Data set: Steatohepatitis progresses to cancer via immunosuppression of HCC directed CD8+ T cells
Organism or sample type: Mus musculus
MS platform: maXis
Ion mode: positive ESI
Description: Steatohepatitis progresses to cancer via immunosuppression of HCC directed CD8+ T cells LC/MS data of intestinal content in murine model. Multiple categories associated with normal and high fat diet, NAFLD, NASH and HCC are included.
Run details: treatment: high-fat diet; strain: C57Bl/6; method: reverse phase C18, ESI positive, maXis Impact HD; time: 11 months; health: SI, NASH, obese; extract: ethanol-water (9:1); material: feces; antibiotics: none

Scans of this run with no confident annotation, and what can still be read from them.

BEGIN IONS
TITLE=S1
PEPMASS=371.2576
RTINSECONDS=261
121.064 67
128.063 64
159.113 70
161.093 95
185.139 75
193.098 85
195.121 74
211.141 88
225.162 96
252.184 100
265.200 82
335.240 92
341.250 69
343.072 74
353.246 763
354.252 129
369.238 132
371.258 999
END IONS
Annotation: Ion formula C24H35O3+; adduct and structure open.

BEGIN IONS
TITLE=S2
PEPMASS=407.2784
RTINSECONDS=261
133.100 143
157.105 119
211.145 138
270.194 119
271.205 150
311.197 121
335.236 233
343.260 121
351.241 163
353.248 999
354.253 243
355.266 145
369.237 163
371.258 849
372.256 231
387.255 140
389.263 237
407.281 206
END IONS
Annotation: Ion C24H39O5+, likely [M+H]+ of C24H38O5; structure open.

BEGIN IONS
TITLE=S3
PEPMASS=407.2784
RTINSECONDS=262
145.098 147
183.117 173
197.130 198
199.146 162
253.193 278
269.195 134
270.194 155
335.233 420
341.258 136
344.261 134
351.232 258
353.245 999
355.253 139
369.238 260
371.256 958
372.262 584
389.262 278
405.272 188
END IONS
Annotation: Ion formula C24H39O5+; adduct and structure open. Some main peaks are unassigned, so the spectrum may be mixed.

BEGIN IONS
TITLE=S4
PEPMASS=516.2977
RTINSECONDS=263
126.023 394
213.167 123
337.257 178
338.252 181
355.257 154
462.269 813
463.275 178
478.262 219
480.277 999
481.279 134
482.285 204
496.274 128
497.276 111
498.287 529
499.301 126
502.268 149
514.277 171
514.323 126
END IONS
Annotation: Likely taurohyocholic acid, CC(CCC(=O)NCCS(=O)(=O)O)C1CCC2C3C(O)C(O)C4CC(O)CCC4(C)C3CCC12C or a close isomer (C26H45NO7S, [M+H]+). Class: Steroids and steroid derivatives. Estimated probability 0.75.
Chance of each structure for C26H45NO7S [M+H]+: taurohyocholic acid, CC(CCC(=O)NCCS(=O)(=O)O)C1CCC2C3C(O)C(O)C4CC(O)CCC4(C)C3CCC12C 0.24; CC(CCC(=O)NCCS(=O)(=O)O)C1CCC2C3CC(O)C4CC(O)CCC4(C)C3CC(O)C12C 0.05; CC(CCC(=O)NCCS(=O)(=O)O)C1CCC2C3(O)CCC4CC(O)CCC4(C)C3CC(O)C12C 0.03; something else 0.68
Assigned peaks: 480.277 C26H42NO5S+ loss of 2 H2O; 462.269 C26H40NO4S+ loss of 3 H2O; 338.252 C20H36NOS+ loss of C6H10O6; 337.257 C21H37OS+ loss of C5H9NO6; 213.167 C13H25S+; 126.023 C2H8NO3S+

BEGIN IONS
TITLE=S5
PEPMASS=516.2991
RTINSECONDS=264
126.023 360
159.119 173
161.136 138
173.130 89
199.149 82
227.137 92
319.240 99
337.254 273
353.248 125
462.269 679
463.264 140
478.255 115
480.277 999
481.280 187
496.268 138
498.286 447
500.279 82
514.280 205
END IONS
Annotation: Ion C26H46NO7S+, likely [M+H]+ of C26H45NO7S; structure open. Class: Steroids and steroid derivatives. A better scan would help confirm this. Estimated probability 0.74.
Chance of each structure for C26H45NO7S [M+H]+: taurohyocholic acid, CC(CCC(=O)NCCS(=O)(=O)O)C1CCC2C3C(O)C(O)C4CC(O)CCC4(C)C3CCC12C 0.19; CC(CCC(=O)NCCS(=O)(=O)O)C1CCC2(O)C3C(O)CC4CC(O)CCC4(C)C3CCC12C 0.09; CC(CCC(=O)NCCS(=O)(=O)O)C1CCC2C3(O)CCC4CC(O)CCC4(C)C3CC(O)C12C 0.06; something else 0.66
Assigned peaks: 480.277 C26H42NO5S+ loss of 2 H2O; 462.269 C26H40NO4S+ loss of 3 H2O; 353.248 C24H33O2+ loss of C2H13NO5S; 337.254 C24H33O+ loss of C2H13NO6S; 199.149 C15H19+; 161.136 C9H21S+; 126.023 C2H8NO3S+

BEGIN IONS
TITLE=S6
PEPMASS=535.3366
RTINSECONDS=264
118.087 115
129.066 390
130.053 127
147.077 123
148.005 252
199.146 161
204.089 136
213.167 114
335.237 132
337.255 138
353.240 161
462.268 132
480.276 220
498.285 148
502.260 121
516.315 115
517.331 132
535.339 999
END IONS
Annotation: Ion formula probably C29H47N2O7+.

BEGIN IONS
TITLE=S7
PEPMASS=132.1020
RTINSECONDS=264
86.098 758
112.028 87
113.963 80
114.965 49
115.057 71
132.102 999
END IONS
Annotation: Ion formula C6H14NO2+; adduct and structure open. A better scan would help confirm this.

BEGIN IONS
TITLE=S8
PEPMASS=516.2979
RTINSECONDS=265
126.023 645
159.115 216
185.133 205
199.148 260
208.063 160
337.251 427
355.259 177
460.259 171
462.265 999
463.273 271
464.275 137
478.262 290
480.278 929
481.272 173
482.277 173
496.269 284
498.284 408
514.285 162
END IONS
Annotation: Ion C26H46NO7S+, likely [M+H]+ of C26H45NO7S; structure open. Class: Steroids and steroid derivatives. Estimated probability 0.79.
Chance of each structure for C26H45NO7S [M+H]+: taurohyocholic acid, CC(CCC(=O)NCCS(=O)(=O)O)C1CCC2C3C(O)C(O)C4CC(O)CCC4(C)C3CCC12C 0.22; CC(CCC(=O)NCCS(=O)(=O)O)C1CCC2(O)C3C(O)CC4CC(O)CCC4(C)C3CCC12C 0.10; CC(CCC(=O)NCCS(=O)(=O)O)C1CCC2C3(O)CCC4CC(O)CCC4(C)C3CC(O)C12C 0.06; something else 0.62
Assigned peaks: 480.278 C26H42NO5S+ loss of 2 H2O; 463.273 C23H43O7S+ loss of C3H3N; 199.148 C15H19+; 185.133 C14H17+; 126.023 C2H8NO3S+

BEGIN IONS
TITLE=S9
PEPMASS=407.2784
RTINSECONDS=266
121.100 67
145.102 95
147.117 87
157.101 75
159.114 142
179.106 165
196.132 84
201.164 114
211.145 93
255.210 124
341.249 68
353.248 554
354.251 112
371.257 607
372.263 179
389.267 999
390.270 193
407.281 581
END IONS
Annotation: Ion formula C24H39O5+; adduct and structure open. A better scan would help confirm this.

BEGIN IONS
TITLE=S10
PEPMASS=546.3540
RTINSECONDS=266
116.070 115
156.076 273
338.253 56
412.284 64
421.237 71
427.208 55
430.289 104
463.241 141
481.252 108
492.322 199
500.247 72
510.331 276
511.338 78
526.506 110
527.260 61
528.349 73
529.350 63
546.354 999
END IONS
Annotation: Ion formula probably C30H48N3O6+.

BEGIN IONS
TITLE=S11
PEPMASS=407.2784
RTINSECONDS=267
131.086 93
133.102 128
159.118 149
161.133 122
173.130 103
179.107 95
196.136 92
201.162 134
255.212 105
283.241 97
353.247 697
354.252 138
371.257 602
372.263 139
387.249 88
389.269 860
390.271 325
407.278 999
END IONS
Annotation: Tentatively 3-Dehydrocholic acid, CC(CCC(=O)O)C1CCC2C3C(O)CC4CC(=O)CCC4(C)C3CC(O)C12C or a related isomer (C24H38O5, [M+H]+). Class: Steroids and steroid derivatives. Estimated probability 0.51.
Chance of each structure for C24H38O5 [M+H]+: 3-Dehydrocholic acid, CC(CCC(=O)O)C1CCC2C3C(O)CC4CC(=O)CCC4(C)C3CC(O)C12C 0.24; something else 0.76
Assigned peaks: 407.278 C24H39O5+ (precursor); 389.269 C24H37O4+ loss of H2O; 371.257 C24H35O3+ loss of 2 H2O; 353.247 C24H33O2+ loss of 3 H2O; 255.212 C19H27+ loss of C5H12O5; 179.107 C11H15O2+; 161.133 C12H17+; 159.118 C12H15+; 131.086 C10H11+

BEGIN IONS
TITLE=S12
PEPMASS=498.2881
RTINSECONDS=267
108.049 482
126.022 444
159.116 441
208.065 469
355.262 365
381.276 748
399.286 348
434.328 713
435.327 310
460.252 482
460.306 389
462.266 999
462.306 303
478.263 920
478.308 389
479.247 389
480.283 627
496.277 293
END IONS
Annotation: Ion formula probably C26H44NO6S+.

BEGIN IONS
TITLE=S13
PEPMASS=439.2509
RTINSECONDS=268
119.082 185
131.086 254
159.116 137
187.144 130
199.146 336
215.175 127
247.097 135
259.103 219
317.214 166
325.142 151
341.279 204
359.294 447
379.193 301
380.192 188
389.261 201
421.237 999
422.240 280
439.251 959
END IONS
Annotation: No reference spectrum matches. Formula: undetermined. Losses from the precursor: SO3 to 359.294. Low-mass fragments fit 131.086 C10H11+, 119.082 C4H11N2O2+.

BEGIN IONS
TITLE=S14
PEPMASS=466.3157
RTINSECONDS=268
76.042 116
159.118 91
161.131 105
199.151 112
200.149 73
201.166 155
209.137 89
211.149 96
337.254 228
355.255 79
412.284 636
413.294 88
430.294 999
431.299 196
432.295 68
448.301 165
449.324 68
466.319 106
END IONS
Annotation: Ion formula C26H44NO6+; adduct and structure open. A better scan would help confirm this. Estimated probability 0.97.
Chance of each structure for C26H43NO6 [M+H]+: CC(CCC(=O)NCC(=O)O)C1CCC2C3(O)CCC4CC(O)CCC4(C)C3CC(O)C12C 0.06; glycohyocholic acid, CC(CCC(=O)NCC(=O)O)C1CCC2C3C(O)C(O)C4CC(O)CCC4(C)C3CCC12C 0.05; CC(CCC(=O)NCC(=O)O)C1CCC2C3CC(O)C4CC(O)CCC4(C)C3CC(O)C12C 0.04; something else 0.85
Assigned peaks: 466.319 C26H44NO6+ (precursor); 430.294 C26H40NO4+ loss of 2 H2O; 412.284 C26H38NO3+ loss of 3 H2O; 337.254 C24H33O+ loss of C2H11NO5; 211.149 C16H19+; 159.118 C12H15+

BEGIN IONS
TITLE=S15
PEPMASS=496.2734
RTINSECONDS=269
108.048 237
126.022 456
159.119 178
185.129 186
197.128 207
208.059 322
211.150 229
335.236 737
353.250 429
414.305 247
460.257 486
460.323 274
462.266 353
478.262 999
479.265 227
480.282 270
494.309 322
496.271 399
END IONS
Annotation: Ion formula probably C26H42NO6S+.
